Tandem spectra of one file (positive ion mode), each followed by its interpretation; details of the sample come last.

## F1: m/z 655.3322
55.019:16[C3H3O+] 55.055:27[C4H7+] 57.034:16[C3H5O+] 67.055:53[C5H7+] 69.034:30[C4H5O+] 69.071:12[C5H9+] 79.055:44[C6H7+] 81.034:100[C5H5O+] 81.071:36[C6H9+] 83.050:24[C5H7O+] 83.086:23[C6H11+] 85.029:27[C4H5O2+] 91.055:41[C7H7+] 93.070:28[C7H9+] 95.050:32[C6H7O+] 95.086:15[C7H11+] 97.029:33[C5H5O2+] 97.102:11[C7H13+] 105.070:28[C8H9+] 107.049:15[C7H7O+] 107.086:18[C8H11+] 109.029:14[C6H5O2+] 109.102:19[C8H13+] 111.044:13[C6H7O2+] 119.086:23[C9H11+] 121.101:14[C9H13+] 131.086:14[C10H11+] 133.101:14[C10H13+] 147.117:18[C11H15+] 157.101:12[C12H13+] 175.112:13[C12H15O+] 193.122:40[C12H17O2+] 211.133:40[C12H19O3+] 227.127:12[C12H19O4+] 267.160:13[C15H23O4+] 655.332:14[C33H51O13+ precursor]
Annotation: Best ion formula, uncertain: C33H51O13+. CE 27.5.

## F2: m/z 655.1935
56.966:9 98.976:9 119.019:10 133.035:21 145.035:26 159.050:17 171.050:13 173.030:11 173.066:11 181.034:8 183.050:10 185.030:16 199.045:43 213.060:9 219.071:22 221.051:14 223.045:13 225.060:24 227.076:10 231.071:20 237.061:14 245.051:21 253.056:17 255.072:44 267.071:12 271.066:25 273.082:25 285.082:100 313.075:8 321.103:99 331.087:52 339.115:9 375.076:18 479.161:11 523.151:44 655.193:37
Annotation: Precursor loses C5H8O4 to 523.151, C6H8O6 to 479.161, C12H20O10 to 331.087. Formula: undetermined. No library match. CE 27.5.

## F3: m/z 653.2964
377.177:2 390.185:2[C28H24NO+] 391.191:7 405.207:10 406.215:8 419.225:4 420.230:7 421.238:14 433.203:4 434.245:2 436.187:4[C24H26N3O5+] 445.206:2 450.206:3[C30H28NO3+] 452.219:4[C25H30N3O5+] 460.226:3 465.228:48 466.233:3 473.194:4 475.252:2 479.245:9[C30H31N4O2+ (loss of C7H10O5)] 480.255:5[C32H34NO3+ (loss of C5H7N3O4)] 488.221:7 491.208:2 492.217:3[C32H30NO4+ (loss of C5H11N3O3)] 503.244:58 504.247:4 507.279:3 535.271:45 536.272:2 551.265:7[C33H35N4O4+ (loss of C4H6O3)] 561.248:3 579.260:42[C34H35N4O5+ (loss of C3H6O2)] 580.262:2 594.283:22[C35H38N4O5+•] 621.271:19[C36H37N4O6+ (loss of CH4O)] 653.297:100[C37H41N4O7+ precursor]
Annotation: C37H41N4O7+; most likely C37H40N4O7 as [M+H]+. No structure assigned. CE 27.5.
Ranked candidates for C37H40N4O7 [M+H]+: C=Cc1c2[nH]c(c1C)C=C1N=C(C(=C(O)C(=O)OC)C3=NC(=CC4=NC(=C2)C(C)=C4CC)C(C)=C3C(=O)OC)C(CCC(=O)OC)C1C (7%); C=Cc1c(C)c2cc3nc(c4c5nc(cc6[nH]c(cc1[nH]2)c(C)c6CC)C(C)=C5C(=O)OC4(OC)C(=O)OC)C(CCC(=O)OC)C3C (4%); none of these (89%)

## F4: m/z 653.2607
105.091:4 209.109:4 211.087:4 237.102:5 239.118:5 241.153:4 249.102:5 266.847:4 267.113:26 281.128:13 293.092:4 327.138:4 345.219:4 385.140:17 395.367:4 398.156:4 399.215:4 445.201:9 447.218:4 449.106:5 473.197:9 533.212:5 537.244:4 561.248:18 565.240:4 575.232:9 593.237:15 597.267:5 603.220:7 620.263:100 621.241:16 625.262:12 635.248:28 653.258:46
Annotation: Ranked ion formulas (unconfirmed): C33H41ClF3N2O6+ 0.50. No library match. CE 27.5.

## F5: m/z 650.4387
60.082:6[C3H10N+] 71.074:3 86.097:30[C5H12N+] 98.985:3 104.107:2 125.000:20[C2H6O4P+] 184.073:100[C5H15NO4P+] 650.440:5[C33H65NO9P+ precursor]
Annotation: Likely the lipid PC 25:1;O (C33H65NO9P, [M]+). CE 27.5.

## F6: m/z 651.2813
67.055:1[C5H7+] 81.071:2[C6H9+] 184.074:2 209.107:1[C14H13N2+] 401.178:2[C29H23NO+•] 403.193:2[C27H23N4+] 416.203:1 417.210:2[C30H27NO+•] 425.181:1[C22H25N4O5+] 429.171:2 431.185:2 444.195:2 445.203:8 446.211:2[C31H28NO2+] 457.165:2 473.198:2[C30H25N4O2+ (loss of C7H14O5)] 474.210:1 475.172:2 477.230:4[C30H29N4O2+ (loss of C7H10O5)] 489.189:1 490.201:2 503.205:2[C28H29N3O6+•] 504.215:8 505.223:8 517.228:4 518.233:1 531.238:2 533.256:1 549.213:2[C32H29N4O5+ (loss of C5H10O2)] 553.409:2 559.236:1 563.235:1 591.260:21[C35H35N4O5+ (loss of C2H4O2)] 592.265:1 619.253:4 651.281:100[C37H39N4O7+ precursor]
Annotation: C37H39N4O7+; most likely C37H38N4O7 as [M+H]+. No structure assigned. Class: Tetrapyrroles and derivatives. CE 27.5.

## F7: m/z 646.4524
55.055:44[C4H7+] 57.034:18[C3H5O+] 67.055:92[C5H7+] 69.071:28[C5H9+] 71.086:23[C5H11+] 79.055:65[C6H7+] 81.034:100[C5H5O+] 81.071:83[C6H9+] 83.086:31[C6H11+] 91.055:67[C7H7+] 93.070:68[C7H9+] 95.050:40[C6H7O+] 95.086:39[C7H11+] 97.102:29[C7H13+] 105.070:55[C8H9+] 107.050:17[C7H7O+] 107.086:39[C8H11+] 109.102:32[C8H13+] 119.086:33[C9H11+] 121.101:25[C9H13+] 125.096:26[C8H13O+] 129.070:17[C10H9+] 131.085:30[C10H11+] 133.101:31[C10H13+] 145.101:17[C11H13+] 147.117:20[C11H15+] 157.101:19[C12H13+] 189.112:19[C9H17O4+] 193.122:38[C12H17O2+] 227.128:34[C12H19O4+] 267.159:94[C15H23O4+] 269.174:31[C15H25O4+] 277.216:31[C18H29O2+] 351.255:29 461.290:91 543.369:58[C33H51O6+ (loss of CH13NO4)]
Annotation: Best ion formula, uncertain: C34H64NO10+. CE 27.5.

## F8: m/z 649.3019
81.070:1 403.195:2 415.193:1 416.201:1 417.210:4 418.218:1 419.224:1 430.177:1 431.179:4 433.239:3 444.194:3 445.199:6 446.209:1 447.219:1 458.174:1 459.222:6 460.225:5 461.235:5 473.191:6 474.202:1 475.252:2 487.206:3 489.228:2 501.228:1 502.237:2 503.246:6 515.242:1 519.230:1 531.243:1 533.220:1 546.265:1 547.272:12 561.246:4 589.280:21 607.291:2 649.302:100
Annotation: Precursor loses C2H2O to 607.291. Small ions: 81.070 C6H9+. Formula: undetermined. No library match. CE 27.5.

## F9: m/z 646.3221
67.055:14[C5H7+] 81.071:15[C6H9+] 91.055:17[C7H7+] 93.070:15[C7H9+] 105.070:27[C8H9+] 117.070:17[C9H9+] 119.086:15[C9H11+] 129.070:18[C10H9+] 131.086:23[C10H11+] 133.101:13[C10H13+] 141.070:16[C11H9+] 142.078:21[C11H10+•] 143.086:30[C11H11+] 145.101:21[C11H13+] 155.086:23[C12H11+] 156.093:12[C12H12+•] 157.101:46[C12H13+] 159.117:51[C12H15+] 165.070:17[C13H9+] 168.093:18[C13H12+•] 169.101:43[C13H13+] 171.117:23[C13H15+] 181.101:31[C14H13+] 183.117:39[C14H15+] 185.096:12[C13H13O+] 195.118:19[C15H15+] 199.112:26[C14H15O+] 201.127:13[C14H17O+] 227.107:100[C15H15O2+] 269.115:17 393.221:25 409.215:12 411.232:44 427.227:18 429.243:14 455.221:14
Annotation: Best ion formula, uncertain: C34H48NO11+. CE 27.5.

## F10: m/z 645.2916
94.066:10[C6H8N+] 96.081:14[C6H10N+] 108.081:10[C7H10N+] 110.097:24[C7H12N+] 120.081:15[C8H10N+] 122.060:11[C7H8NO+] 136.076:8[C8H10NO+] 138.091:29[C8H12NO+] 160.039:8[C9H6NO2+] 166.086:36[C9H12NO2+] 167.070:11[C9H11O3+] 225.102:15[C14H13N2O+] 239.081:9[C14H11N2O2+] 239.118:15[C15H15N2O+] 251.118:18[C16H15N2O+] 253.133:11[C16H17N2O+] 254.105:12[C15H14N2O2+•] 263.118:14[C17H15N2O+] 265.133:20[C17H17N2O+] 281.128:14[C17H17N2O2+] 285.123:12[C16H17N2O3+] 297.123:7[C17H17N2O3+] 299.139:15[C17H19N2O3+] 309.123:61[C18H17N2O3+] 311.138:20 327.134:100[C18H19N2O4+] 337.118:13[C19H17N2O4+] 339.133:10[C19H19N2O4+] 359.160:15[C19H23N2O5+] 369.144:38[C20H21N2O5+] 371.160:30[C20H23N2O5+] 432.192:16[C25H26N3O4+] 448.186:26[C25H26N3O5+ (loss of C10H15NO3)] 460.187:36[C26H26N3O5+ (loss of C9H15NO3)] 480.213:39[C26H30N3O6+ (loss of C9H11NO2)] 492.212:73[C27H30N3O6+ (loss of C8H11NO2)]
Annotation: [M+H]+ of C35H40N4O8; a weak lead is C=CC1=C(C)C(CC2=NC(=C3c4[nH]c(Cc5[nH]c(C=O)c(C)c5CCO)c(C)c4C(=O)C3C(=O)OC)C(CCC(=O)O)C2C)NC1=O or something close to it. Class: Tetrapyrroles and derivatives. CE 27.5.
Ranked candidates for C35H40N4O8 [M+H]+: C=CC1=C(C)C(CC2=NC(=C3c4[nH]c(Cc5[nH]c(C=O)c(C)c5CCO)c(C)c4C(=O)C3C(=O)OC)C(CCC(=O)O)C2C)NC1=O (17%); none of these (83%)

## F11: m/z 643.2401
55.055:5[C4H7+] 67.055:11[C5H7+] 69.071:5[C5H9+] 79.055:11[C6H7+] 81.071:14[C6H9+] 83.086:3 91.055:6[C7H7+] 93.070:10[C7H9+] 95.049:3 95.086:7[C7H11+] 105.070:6[C8H9+] 107.086:5[C8H11+] 119.086:4 121.101:4 131.086:3 133.101:4[C10H13+] 135.117:3 277.216:5 411.144:4[C23H23O7+] 425.163:9 426.169:5 439.132:7 441.193:24 453.152:8 467.172:18 468.178:10[C24H26N3O7+ (loss of C10H9NO2)] 469.188:13[C27H25N4O4+ (loss of C7H10O5)] 481.148:11[C24H23N3O8+•] 496.172:10[C25H26N3O8+ (loss of C9H9NO)] 545.384:12 555.224:21[C31H31N4O6+ (loss of C3H4O3)] 583.219:100[C32H31N4O7+ (loss of C2H4O2)] 584.223:10 615.244:8 625.289:4 643.237:18[C34H35N4O9+ precursor]
Annotation: Best ion formula, uncertain: C34H35N4O9+. CE 27.5.

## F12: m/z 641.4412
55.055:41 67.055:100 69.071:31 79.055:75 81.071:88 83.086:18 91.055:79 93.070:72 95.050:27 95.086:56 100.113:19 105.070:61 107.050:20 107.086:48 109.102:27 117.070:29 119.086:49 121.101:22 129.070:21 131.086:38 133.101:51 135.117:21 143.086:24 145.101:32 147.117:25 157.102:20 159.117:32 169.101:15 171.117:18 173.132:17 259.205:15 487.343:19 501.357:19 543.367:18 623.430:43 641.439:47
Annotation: Precursor loses H2O to 623.430. Small ions: 173.132 C13H17+, 171.117 C13H15+, 169.101 C13H13+, 159.117 C12H15+, 157.102 C12H13+, 147.117 C11H15+, 145.101 C11H13+, 143.086 C11H11+, 135.117 C10H15+, 133.101 C10H13+, 131.086 C10H11+, 129.070 C10H9+, 121.101 C9H13+, 119.086 C9H11+, 117.070 C9H9+, 109.102 C8H13+, 107.086 C8H11+, 105.070 C8H9+, 95.086 C7H11+, 93.070 C7H9+, 91.055 C7H7+. Formula: undetermined. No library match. CE 27.5.

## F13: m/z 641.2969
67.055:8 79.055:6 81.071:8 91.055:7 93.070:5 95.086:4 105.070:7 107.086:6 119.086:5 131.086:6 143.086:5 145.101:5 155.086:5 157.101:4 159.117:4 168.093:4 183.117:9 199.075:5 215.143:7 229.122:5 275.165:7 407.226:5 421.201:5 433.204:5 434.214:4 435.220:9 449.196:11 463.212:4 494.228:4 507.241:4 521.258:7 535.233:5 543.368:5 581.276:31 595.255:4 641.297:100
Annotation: Precursor loses C2H6O to 595.255, C2H4O2 to 581.276. Small ions: 159.117 C12H15+, 157.101 C12H13+, 155.086 C12H11+, 145.101 C11H13+, 143.086 C11H11+, 131.086 C10H11+, 119.086 C9H11+, 107.086 C8H11+, 105.070 C8H9+, 91.055 C7H7+. Formula: undetermined. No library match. CE 27.5.

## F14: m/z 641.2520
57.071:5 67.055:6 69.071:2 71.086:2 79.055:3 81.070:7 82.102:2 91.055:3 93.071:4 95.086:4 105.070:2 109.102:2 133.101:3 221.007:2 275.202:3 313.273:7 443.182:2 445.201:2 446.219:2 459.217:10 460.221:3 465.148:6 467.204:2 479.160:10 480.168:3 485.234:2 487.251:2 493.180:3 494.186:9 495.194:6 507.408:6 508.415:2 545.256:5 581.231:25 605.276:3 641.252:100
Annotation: Precursor loses HCl to 605.276, C2H4O2 to 581.231, C6H10O4 to 495.194. Small ions: 133.101 C10H13+, 109.102 C8H13+, 105.070 C8H9+, 91.055 C7H7+, 81.070 C6H9+. Formula: undetermined. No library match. CE 27.5.

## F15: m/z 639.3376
55.055:30[C4H7+] 57.034:19[C3H5O+] 67.055:58[C5H7+] 69.034:20[C4H5O+] 69.071:21[C5H9+] 79.055:58[C6H7+] 81.034:100[C5H5O+] 81.071:58[C6H9+] 83.050:41[C5H7O+] 83.086:19[C6H11+] 85.029:21[C4H5O2+] 91.055:83[C7H7+] 93.070:54[C7H9+] 95.050:46[C6H7O+] 95.086:26[C7H11+] 97.029:22[C5H5O2+] 105.070:57[C8H9+] 107.050:27[C7H7O+] 107.086:22[C8H11+] 117.070:15[C9H9+] 119.086:36[C9H11+] 121.101:15[C9H13+] 127.039:14[C6H7O3+] 129.070:27[C10H9+] 131.086:26[C10H11+] 133.101:31[C10H13+] 147.117:30[C11H15+] 157.101:26[C12H13+] 163.039:23[C9H7O3+] 175.112:23[C12H15O+] 193.123:49[C12H17O2+] 211.133:39[C12H19O3+] 267.159:94[C15H23O4+] 459.275:84[C27H39O6+ (loss of C6H12O6)] 477.284:23[C27H41O7+ (loss of C6H10O5)] 621.325:38
Annotation: Best ion formula, uncertain: C33H51O12+. CE 27.5.

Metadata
Organism listed for the study: Liriodendron chinense
Mass spectrometer: Q Exactive
Title: Reference metabolome of Liriodendron chinense, several tissues, redundant spectra removed
